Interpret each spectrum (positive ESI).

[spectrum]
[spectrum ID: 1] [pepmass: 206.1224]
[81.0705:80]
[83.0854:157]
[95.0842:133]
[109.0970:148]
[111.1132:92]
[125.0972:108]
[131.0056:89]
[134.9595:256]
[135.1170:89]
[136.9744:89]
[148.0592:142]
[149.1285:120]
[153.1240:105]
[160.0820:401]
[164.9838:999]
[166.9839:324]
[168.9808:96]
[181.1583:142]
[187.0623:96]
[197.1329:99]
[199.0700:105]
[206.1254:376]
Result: By mass alone: 83.0854 C6H11+. No formula scored well. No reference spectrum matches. Eluted at 9.2 min.

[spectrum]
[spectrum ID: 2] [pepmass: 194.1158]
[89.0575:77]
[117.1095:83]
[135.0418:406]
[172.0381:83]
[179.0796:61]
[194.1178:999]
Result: Best ion formula, uncertain: C11H16NO2+. A better scan would help confirm this. Eluted at 9.5 min.
Peak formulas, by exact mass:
- 194.1178 C11H16NO2+ precursor
- 135.0418 C8H7O2+

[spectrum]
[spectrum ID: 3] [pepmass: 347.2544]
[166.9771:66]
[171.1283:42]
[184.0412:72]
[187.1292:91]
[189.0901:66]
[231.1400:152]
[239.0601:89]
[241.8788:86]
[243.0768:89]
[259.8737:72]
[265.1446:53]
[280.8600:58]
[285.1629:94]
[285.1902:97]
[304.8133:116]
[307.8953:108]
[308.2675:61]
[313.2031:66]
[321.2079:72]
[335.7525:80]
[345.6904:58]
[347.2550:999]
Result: Best ion formula, uncertain: C22H35O3+. A better scan would help confirm this. Eluted at 9.4 min.

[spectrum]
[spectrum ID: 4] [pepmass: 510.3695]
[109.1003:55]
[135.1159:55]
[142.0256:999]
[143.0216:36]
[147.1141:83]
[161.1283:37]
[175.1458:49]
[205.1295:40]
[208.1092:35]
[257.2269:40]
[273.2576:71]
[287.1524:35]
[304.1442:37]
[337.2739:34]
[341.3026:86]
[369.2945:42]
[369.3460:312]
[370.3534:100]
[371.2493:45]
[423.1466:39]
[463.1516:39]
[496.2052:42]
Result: [M+H]+ of C29H52NO4P; probably CC(C)CCCC(C)C1CCC2C3CC=C4CC(OP(=O)(O)OCCN)CCC4(C)C3CCC12C or a near isomer. Eluted at 9.2 min.
Peak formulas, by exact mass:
- 369.3460 C27H45+
- 273.2576 C20H33+
- 175.1458 C13H19+
- 142.0256 C2H9NO4P+
- 135.1159 C10H15+
- 109.1003 C8H13+
Chance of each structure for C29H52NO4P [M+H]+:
- CC(C)CCCC(C)C1CCC2C3CC=C4CC(OP(=O)(O)OCCN)CCC4(C)C3CCC12C 33%
- other 67%

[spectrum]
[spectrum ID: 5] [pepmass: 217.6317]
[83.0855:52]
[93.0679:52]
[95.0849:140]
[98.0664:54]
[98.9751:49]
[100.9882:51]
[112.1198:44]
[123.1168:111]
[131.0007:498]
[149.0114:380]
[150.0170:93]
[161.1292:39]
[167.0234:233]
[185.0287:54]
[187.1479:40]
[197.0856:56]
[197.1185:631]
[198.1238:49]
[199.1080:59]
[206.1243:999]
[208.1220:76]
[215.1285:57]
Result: No formula scored well. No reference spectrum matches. Eluted at 9.2 min.

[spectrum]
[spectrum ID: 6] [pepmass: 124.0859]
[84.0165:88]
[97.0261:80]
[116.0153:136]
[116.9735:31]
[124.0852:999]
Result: Best ion formula, uncertain: C6H10N3+. Eluted at 9.3 min.

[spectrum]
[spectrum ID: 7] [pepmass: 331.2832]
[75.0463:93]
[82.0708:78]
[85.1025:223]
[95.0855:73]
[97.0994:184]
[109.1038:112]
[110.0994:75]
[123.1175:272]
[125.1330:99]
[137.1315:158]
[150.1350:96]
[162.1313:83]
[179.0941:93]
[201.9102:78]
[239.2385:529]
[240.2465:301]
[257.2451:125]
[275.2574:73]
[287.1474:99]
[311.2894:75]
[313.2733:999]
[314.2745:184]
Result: Likely the lipid MG 16:0 (C19H38O4, [M+H]+). Eluted at 9.5 min.
Peak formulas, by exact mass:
- 313.2733 C19H37O3+
- 275.2574 C16H35O3+
- 257.2451 C16H33O2+
- 137.1315 C10H17+
- 125.1330 C9H17+
- 123.1175 C9H15+
- 97.0994 C7H13+
- 95.0855 C7H11+

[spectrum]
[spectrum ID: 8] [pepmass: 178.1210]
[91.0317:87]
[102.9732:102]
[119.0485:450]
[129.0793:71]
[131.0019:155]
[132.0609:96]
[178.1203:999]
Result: Best ion formula, uncertain: C11H16NO+. A better scan would help confirm this. Eluted at 9.2 min.

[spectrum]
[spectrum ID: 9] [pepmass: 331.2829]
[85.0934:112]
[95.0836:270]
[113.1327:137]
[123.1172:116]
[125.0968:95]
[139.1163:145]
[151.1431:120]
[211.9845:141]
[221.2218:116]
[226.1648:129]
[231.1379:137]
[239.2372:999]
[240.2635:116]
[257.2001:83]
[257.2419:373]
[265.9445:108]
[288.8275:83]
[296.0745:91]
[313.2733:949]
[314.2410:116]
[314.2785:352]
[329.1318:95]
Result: A weak lead: MG 16:0, C19H38O4, [M+H]+. Eluted at 9.5 min.
Peak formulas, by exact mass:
- 313.2733 C19H37O3+
- 239.2372 C16H31O+
- 125.0968 C8H13O+
- 123.1172 C9H15+
- 113.1327 C8H17+
- 95.0836 C7H11+

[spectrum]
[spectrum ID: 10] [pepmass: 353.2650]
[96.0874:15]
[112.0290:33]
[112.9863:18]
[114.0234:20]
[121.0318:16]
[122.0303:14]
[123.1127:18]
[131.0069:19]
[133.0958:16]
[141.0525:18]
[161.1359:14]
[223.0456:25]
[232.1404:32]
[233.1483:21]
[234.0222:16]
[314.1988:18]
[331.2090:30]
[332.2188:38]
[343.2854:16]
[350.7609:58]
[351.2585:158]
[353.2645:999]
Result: Best ion formula, uncertain: C21H37O4+. A better scan would help confirm this. Eluted at 9.5 min.

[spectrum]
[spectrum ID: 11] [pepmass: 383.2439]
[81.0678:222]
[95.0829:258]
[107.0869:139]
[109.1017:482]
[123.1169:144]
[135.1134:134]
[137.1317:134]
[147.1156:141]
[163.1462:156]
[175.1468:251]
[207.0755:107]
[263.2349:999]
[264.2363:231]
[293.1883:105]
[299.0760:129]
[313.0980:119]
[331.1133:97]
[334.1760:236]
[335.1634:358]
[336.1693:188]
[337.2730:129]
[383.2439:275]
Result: Best ion formula, uncertain: C21H35O6+. The call may need more than this one scan. Eluted at 9.2 min.
Peak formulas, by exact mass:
- 383.2439 C21H35O6+ precursor
- 293.1883 C21H25O+
- 263.2349 C18H31O+
- 175.1468 C13H19+
- 163.1462 C12H19+
- 147.1156 C11H15+
- 137.1317 C10H17+
- 123.1169 C9H15+
- 109.1017 C8H13+
- 81.0678 C6H9+

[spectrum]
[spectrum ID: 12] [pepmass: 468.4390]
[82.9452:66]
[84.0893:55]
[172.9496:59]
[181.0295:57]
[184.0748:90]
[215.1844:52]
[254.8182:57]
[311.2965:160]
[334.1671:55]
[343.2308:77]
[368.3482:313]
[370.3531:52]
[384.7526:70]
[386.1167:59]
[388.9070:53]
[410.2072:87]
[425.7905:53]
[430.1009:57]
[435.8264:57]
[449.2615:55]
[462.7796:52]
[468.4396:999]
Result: Best ion formula, uncertain: C29H58NO3+. Eluted at 9.4 min.

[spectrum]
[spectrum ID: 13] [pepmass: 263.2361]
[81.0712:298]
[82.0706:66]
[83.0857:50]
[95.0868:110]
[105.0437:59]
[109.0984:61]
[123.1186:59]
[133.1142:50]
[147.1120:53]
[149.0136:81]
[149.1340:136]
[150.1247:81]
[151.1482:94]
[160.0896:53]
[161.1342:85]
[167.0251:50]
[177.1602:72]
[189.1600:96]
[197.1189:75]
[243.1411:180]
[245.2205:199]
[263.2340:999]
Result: The ion is C18H31O+. Eluted at 9.2 min.

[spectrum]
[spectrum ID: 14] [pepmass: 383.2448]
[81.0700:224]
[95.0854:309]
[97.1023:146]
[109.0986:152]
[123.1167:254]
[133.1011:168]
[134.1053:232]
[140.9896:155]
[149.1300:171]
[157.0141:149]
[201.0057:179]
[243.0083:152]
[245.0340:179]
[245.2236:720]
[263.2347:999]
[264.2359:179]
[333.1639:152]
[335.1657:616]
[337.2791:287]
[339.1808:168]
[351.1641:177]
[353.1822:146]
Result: By mass alone: 123.1167 C9H15+, 97.1023 C7H13+, 95.0854 C7H11+, 81.0700 C6H9+. No formula scored well. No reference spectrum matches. Eluted at 9.2 min.

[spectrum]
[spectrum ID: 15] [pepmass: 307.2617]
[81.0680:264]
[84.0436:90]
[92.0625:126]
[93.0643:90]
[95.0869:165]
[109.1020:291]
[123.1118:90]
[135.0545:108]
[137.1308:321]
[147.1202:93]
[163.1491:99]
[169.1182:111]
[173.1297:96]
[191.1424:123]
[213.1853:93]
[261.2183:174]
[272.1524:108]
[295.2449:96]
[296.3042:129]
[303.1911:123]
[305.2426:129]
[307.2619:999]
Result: A weak lead: FA 18:3 ethyl ester, C20H34O2, [M+H]+. Eluted at 9.4 min.

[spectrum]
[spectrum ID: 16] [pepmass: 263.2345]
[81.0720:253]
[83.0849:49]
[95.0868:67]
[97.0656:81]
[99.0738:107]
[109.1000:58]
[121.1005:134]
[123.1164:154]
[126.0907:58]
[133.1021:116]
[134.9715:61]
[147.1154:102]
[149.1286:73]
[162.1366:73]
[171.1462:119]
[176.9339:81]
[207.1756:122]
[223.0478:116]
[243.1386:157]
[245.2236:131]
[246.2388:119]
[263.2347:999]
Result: The ion is C18H31O+. A better scan would help confirm this. Eluted at 9.1 min.

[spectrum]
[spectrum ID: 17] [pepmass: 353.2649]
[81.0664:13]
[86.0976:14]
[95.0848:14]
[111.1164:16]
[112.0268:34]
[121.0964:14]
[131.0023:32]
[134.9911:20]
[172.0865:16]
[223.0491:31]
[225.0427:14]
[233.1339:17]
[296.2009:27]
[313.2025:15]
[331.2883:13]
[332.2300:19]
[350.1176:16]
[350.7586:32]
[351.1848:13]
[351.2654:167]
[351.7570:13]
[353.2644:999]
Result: Best ion formula, uncertain: C21H37O4+. A better scan would help confirm this. Eluted at 9.5 min.

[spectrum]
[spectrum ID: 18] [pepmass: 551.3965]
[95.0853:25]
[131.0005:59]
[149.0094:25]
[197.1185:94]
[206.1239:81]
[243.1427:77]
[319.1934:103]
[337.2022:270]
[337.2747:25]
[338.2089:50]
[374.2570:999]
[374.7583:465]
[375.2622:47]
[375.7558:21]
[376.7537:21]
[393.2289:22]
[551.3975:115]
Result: Best ion formula, uncertain: C31H56N2O4P+. Another ion of the same compound would help confirm this. Eluted at 9.2 min.
Peak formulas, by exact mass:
- 551.3975 C31H56N2O4P+ precursor
- 243.1427 C8H24N2O4P+

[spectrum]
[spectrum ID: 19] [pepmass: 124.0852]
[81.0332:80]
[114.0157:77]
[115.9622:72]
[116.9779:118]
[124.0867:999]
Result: Best ion formula, uncertain: C6H10N3+. A better scan would help confirm this. Eluted at 9.4 min.

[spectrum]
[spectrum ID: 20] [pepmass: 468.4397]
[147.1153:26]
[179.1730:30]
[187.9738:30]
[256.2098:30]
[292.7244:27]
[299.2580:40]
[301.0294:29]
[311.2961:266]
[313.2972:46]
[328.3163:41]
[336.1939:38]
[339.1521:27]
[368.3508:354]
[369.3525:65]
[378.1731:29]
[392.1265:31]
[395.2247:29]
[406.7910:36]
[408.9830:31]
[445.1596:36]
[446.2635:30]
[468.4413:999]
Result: Best ion formula, uncertain: C29H58NO3+. Eluted at 9.4 min.
Peak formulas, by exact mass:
- 468.4413 C29H58NO3+ precursor
- 368.3508 C23H46NO2+
- 328.3163 C20H42NO2+
- 299.2580 C18H35O3+
- 147.1153 C11H15+
Chance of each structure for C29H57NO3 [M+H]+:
- CCCCCCCCCCCCCCCCCC(=O)OCCN1C(C)(C)CC(O)CC1(C)C 14%
- other 86%

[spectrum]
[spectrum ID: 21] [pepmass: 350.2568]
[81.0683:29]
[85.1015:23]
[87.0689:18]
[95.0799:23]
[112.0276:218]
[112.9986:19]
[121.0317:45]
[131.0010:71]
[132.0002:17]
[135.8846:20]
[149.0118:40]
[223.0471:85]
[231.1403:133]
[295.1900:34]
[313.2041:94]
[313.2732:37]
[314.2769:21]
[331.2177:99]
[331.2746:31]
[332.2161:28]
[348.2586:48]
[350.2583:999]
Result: By mass alone: 85.1015 C6H13+. No formula scored well. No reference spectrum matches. Eluted at 9.5 min.

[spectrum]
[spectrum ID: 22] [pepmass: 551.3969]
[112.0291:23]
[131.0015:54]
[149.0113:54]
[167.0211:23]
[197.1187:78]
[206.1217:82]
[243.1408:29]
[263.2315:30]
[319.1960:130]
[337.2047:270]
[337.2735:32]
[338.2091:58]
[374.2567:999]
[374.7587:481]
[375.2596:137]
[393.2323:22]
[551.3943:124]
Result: Best ion formula, uncertain: C31H56N2O4P+. Another ion of the same compound would help confirm this. Eluted at 9.2 min.
Peak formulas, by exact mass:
- 551.3943 C31H56N2O4P+ precursor
- 149.0113 C3H6N2O3P+

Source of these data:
Species: Mus musculus
MS platform: maXis
Preparation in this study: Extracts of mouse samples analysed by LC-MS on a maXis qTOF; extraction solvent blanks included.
Model: MUP-uPA
Genotype: wild type
Study: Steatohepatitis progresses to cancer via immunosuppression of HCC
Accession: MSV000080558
